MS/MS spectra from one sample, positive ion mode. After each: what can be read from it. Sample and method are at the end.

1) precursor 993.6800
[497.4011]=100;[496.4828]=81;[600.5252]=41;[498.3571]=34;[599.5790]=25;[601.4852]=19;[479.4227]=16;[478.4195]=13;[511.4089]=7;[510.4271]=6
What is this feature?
Ion formula probably C48H101N2O14P2+. The selected precursor is its M+2 isotope peak. Retention time: 454 s.

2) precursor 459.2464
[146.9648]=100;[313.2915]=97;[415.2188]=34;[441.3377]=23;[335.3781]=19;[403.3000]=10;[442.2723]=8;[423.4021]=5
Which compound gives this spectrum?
Ion formula probably C21H41NaO7P+. This scan alone may not settle the call. Retention time: 456 s.

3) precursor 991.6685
[496.3628]=100 "C28H50NO6+";[599.4698]=38;[478.3621]=16 "C29H50O5+•";[510.3815]=7 "C26H58NO4P2+";[497.0051]=3
Which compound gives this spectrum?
Ion formula C48H101N2O14P2+; adduct and structure open. This scan alone may not settle the call. Retention time: 461 s.

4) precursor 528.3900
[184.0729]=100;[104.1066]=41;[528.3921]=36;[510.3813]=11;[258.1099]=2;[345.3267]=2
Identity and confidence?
Mass differences fit H2O to 510.3813. Low-mass fragments fit 104.1066 C5H14NO+. Candidate ion formulas, none certain: C28H55N3O4P+ (score 0.12, explains 93%). Retention time: 465 s.

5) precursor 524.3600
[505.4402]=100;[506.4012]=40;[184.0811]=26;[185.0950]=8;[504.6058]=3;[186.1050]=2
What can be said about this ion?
Ion formula C26H53NO7P+; adduct and structure open. The selected precursor is its M+2 isotope peak. Retention time: 468 s.

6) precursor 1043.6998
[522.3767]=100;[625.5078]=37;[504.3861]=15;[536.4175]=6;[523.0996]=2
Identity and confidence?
Ion formula C52H105N2O14P2+; adduct and structure open. This scan alone may not settle the call. Some main peaks are unassigned, so the spectrum may be mixed. Retention time: 470 s.

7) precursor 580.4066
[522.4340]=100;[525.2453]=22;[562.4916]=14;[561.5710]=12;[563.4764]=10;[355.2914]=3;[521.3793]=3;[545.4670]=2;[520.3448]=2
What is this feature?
Ion formula probably C28H59N3O7P+. This scan alone may not settle the call. Some main peaks are unassigned, so the spectrum may be mixed. Retention time: 471 s.

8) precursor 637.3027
[581.2421]=100 "C29H43O8P2+ (C4H8 lost)";[525.1802]=45 "C25H35O8P2+";[582.2460]=29;[393.0862]=22 "C15H23O8P2+";[637.3054]=14 "C33H51O8P2+ precursor";[526.1835]=11;[337.0235]=10 "C11H15O8P2+";[469.1177]=6 "C21H27O8P2+";[394.0894]=3;[147.1170]=2
Best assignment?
Ion formula probably C33H51O8P2+. Retention time: 473 s.
Ranked candidates for C33H50O8P2 [M+H]+: 0.47 CC(C)(C)c1ccc(OP2(=O)OCC3(CO2)COP(=O)(Oc2ccc(C(C)(C)C)cc2C(C)(C)C)OC3)c(C(C)(C)C)c1 | 0.53 something else

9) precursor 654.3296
[581.2415]=100 "C29H43O8P2+ (C4H11N lost)";[637.3046]=62 "C33H51O8P2+ (NH3 lost)";[369.1812]=58 "C19H30O5P+";[598.2686]=58 "C29H46NO8P2+ (C4H8 lost)";[654.3303]=53 "C33H54NO8P2+ precursor";[525.1794]=28 "C25H35O8P2+";[542.2071]=15 "C25H38NO8P2+";[393.0844]=8 "C15H23O8P2+";[313.1176]=8;[181.0257]=6 "C5H10O5P+"
Identity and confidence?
Ion formula probably C33H54NO8P2+. This scan alone may not settle the call. Retention time: 476 s.

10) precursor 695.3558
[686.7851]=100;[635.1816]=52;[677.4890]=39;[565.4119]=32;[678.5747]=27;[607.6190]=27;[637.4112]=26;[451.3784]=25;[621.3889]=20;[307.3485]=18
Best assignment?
Ion formula probably C35H57N2O8P2+. Another ion of the same compound would help confirm this. Some main peaks are unassigned, so the spectrum may be mixed. Retention time: 477 s.

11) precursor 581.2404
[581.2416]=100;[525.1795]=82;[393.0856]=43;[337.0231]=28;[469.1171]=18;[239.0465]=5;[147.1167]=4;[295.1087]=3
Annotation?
Mass differences fit C4H8 to 525.1795. Low-mass fragments fit 147.1167 C11H15+. Candidate ion formulas, none certain: C29H43O8P2+ (score 0.27, explains 100%). Retention time: 480 s.

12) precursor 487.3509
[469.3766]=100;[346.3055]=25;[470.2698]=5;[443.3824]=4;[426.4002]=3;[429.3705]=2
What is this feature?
Ion formula probably C29H47N2O4+. This scan alone may not settle the call. Some main peaks are unassigned, so the spectrum may be mixed. Retention time: 489 s.

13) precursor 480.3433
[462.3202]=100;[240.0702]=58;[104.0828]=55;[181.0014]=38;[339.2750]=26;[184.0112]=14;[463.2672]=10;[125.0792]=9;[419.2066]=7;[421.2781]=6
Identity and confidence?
Ion formula C24H51NO6P+; adduct and structure open. This scan alone may not settle the call. Retention time: 493 s.

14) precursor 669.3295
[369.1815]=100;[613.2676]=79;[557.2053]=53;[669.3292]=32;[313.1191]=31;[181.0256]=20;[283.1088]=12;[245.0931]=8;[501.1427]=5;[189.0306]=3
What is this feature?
Mass differences fit C4H8 to 613.2676. Candidate ion formulas, none certain: C34H55O9P2+ (score 0.20, explains 100%). Retention time: 502 s.

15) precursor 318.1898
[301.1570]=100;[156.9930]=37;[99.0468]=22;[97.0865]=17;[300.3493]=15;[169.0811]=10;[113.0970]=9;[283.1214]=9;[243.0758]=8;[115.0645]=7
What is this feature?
Ion formula C15H28NO6+; adduct and structure open. This scan alone may not settle the call. Some main peaks are unassigned, so the spectrum may be mixed. Retention time: 506 s.

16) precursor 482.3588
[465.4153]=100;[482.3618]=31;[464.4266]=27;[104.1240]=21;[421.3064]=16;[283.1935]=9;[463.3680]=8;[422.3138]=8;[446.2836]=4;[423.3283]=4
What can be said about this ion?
Ion formula C24H53NO6P+; adduct and structure open. This scan alone may not settle the call. Some main peaks are unassigned, so the spectrum may be mixed. Retention time: 507 s.

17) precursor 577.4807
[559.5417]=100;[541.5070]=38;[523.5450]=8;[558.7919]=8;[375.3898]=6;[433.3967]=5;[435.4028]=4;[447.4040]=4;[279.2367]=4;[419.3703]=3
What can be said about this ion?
Ion formula C36H65O5+; adduct and structure open. This scan alone may not settle the call. Some main peaks are unassigned, so the spectrum may be mixed. Retention time: 508 s.

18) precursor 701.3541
[401.2078]=100 "C20H34O6P+";[245.0933]=38 "C11H18O4P+";[241.0621]=21 "C11H14O4P+";[189.0309]=13 "C7H10O4P+";[301.1559]=3;[371.1974]=2;[345.1454]=2
What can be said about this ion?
Ion formula probably C35H59O10P2+. Retention time: 514 s.

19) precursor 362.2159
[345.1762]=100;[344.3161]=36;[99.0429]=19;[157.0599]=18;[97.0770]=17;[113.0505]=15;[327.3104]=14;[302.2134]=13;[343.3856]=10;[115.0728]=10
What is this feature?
Ion formula C17H32NO7+; adduct and structure open. This scan alone may not settle the call. Retention time: 515 s.

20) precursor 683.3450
[369.1815]=100 "C19H30O5P+";[627.2834]=82 "C31H49O9P2+ (C4H8 lost)";[683.3459]=48 "C35H57O9P2+ precursor";[571.2211]=34 "C27H41O9P2+";[599.2517]=33 "C29H45O9P2+ (C6H12 lost)";[543.1894]=32 "C25H37O9P2+";[313.1192]=26 "C15H22O5P+";[181.0257]=16 "C5H10O5P+";[283.1089]=11 "C14H20O4P+";[655.3143]=10 "C33H53O9P2+ (C2H4 lost)"
Identity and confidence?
Ion formula probably C35H57O9P2+. Another ion of the same compound would help confirm this. Retention time: 519 s.

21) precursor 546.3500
[487.2779]=100 "C23H45NaO7P+ (C3H9N lost)";[146.9815]=59 "C2H5NaO4P+";[546.3521]=35 "C26H54NNaO7P+ precursor";[341.3042]=33 "C21H41O3+";[363.2858]=2
Best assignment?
Probably LPC 18:0, C26H54NO7P, as [M+Na]+. Retention time: 527 s.

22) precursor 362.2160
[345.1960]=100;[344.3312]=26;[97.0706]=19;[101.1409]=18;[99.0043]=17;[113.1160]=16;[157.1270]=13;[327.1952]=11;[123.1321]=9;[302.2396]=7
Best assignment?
Ion formula C17H32NO7+; adduct and structure open. This scan alone may not settle the call. Some main peaks are unassigned, so the spectrum may be mixed. Retention time: 537 s.

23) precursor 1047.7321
[524.3699]=100;[184.0730]=87 "C5H15NO4P+";[104.1067]=53 "C5H14NO+";[525.3732]=22;[506.3598]=17;[507.3632]=4;[185.0766]=3;[258.1097]=3;[341.3045]=2
Annotation?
Ion formula C52H109N2O14P2+; adduct and structure open. Class: Glycerophospholipids. Retention time: 549 s.

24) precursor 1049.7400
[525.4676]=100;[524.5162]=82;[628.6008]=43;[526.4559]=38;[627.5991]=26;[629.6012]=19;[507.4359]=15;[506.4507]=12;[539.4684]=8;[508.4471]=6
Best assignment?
Ion formula probably C52H109N2O14P2+. The selected precursor is its M+2 isotope peak. Retention time: 553 s.

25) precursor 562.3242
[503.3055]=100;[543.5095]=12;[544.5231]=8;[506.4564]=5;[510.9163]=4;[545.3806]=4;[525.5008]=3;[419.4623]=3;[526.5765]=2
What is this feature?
Ion formula C26H54KNO7P+; adduct and structure open. This scan alone may not settle the call. Some main peaks are unassigned, so the spectrum may be mixed. Retention time: 554 s.

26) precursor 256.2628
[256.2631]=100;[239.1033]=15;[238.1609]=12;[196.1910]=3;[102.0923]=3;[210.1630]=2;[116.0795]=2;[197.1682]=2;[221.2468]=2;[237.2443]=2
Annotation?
Ion formula probably C16H34NO+. This scan alone may not settle the call. Retention time: 560 s.

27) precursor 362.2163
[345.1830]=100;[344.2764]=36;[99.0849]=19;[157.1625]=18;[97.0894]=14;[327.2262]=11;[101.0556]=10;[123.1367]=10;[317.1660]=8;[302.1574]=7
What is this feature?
Ion formula C17H32NO7+; adduct and structure open. This scan alone may not settle the call. Retention time: 563 s.

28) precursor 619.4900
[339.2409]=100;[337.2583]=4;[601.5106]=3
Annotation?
Ion formula probably C36H68NaO6+. This scan alone may not settle the call. Retention time: 564 s.

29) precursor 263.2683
[132.1379]=100 "C7H18NO+";[245.2257]=23;[109.1008]=7 "C8H13+";[245.1528]=7;[123.1164]=6 "C9H15+";[95.0850]=6 "C7H11+";[104.9919]=5;[121.1008]=5 "C9H13+";[161.1319]=5;[147.1164]=4
Best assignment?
Ion formula probably C14H35N2O2+. Retention time: 567 s.

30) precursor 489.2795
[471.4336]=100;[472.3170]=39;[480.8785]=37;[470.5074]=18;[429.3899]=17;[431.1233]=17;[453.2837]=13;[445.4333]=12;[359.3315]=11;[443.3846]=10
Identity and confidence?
Ion formula probably C26H42NaO7+. This scan alone may not settle the call. Some main peaks are unassigned, so the spectrum may be mixed. Retention time: 580 s.

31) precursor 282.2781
[282.2787]=100 "C18H36NO+ precursor";[247.2417]=35 "C18H31+ (H2O + NH3 lost)";[265.2522]=31 "C18H33O+ (NH3 lost)";[97.1008]=12 "C7H13+";[135.1167]=11 "C10H15+";[149.1323]=10 "C11H17+";[114.0911]=10 "C6H12NO+";[111.1165]=9 "C8H15+";[95.0852]=8 "C7H11+";[128.1068]=8 "C7H14NO+"
Annotation?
Tentatively the lipid FA 18:1 amide (C18H35NO, [M+H]+). Retention time: 582 s.

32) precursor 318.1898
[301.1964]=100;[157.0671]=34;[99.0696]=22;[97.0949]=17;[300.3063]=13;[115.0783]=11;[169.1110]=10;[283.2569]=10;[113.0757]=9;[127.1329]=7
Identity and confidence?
Ion formula C15H28NO6+; adduct and structure open. This scan alone may not settle the call. Some main peaks are unassigned, so the spectrum may be mixed. Retention time: 587 s.

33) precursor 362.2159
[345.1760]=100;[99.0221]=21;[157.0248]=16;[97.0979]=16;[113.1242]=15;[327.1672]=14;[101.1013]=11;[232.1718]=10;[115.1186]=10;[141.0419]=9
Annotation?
Ion formula probably C17H32NO7+. Retention time: 593 s.

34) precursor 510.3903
[104.1066]=100 "C5H14NO+";[510.3901]=67 "C26H57NO6P+ precursor";[184.0730]=22 "C5H15NO4P+";[124.9995]=4 "C2H6O4P+"
Which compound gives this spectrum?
Probably LPC O-18:0, C26H56NO6P, as [M+H]+. Retention time: 603 s.

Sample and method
Instrument: LTQ Velos ETD
Sample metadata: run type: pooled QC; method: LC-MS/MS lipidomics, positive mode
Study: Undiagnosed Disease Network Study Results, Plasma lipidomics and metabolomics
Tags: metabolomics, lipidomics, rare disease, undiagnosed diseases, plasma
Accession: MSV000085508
